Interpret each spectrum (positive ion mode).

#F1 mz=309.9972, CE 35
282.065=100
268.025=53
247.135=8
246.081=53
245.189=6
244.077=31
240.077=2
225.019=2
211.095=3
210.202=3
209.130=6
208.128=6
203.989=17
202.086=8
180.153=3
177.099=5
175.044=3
Reads as inorganic or metal-containing ion. This scan alone may not settle the call. tR 55.8 min.

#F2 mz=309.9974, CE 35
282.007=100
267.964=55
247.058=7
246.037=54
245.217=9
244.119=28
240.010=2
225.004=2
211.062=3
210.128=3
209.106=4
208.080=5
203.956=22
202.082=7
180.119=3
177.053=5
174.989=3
Reads as inorganic or metal-containing ion. This scan alone may not settle the call. tR 55.9 min.

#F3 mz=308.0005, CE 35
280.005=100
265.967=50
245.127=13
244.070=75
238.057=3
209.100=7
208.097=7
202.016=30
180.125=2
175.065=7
Reads as inorganic or metal-containing ion. This scan alone may not settle the call. tR 55.9 min.

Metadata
Species named by the depositors: Brassica oleracea var. capitata
MS platform: LTQ-FT (Thermo Fisher Scientific)
Run details: organism: Brassica oleracea var. capitata; tissue: leaf; cultivar: Teruyoshi
Study: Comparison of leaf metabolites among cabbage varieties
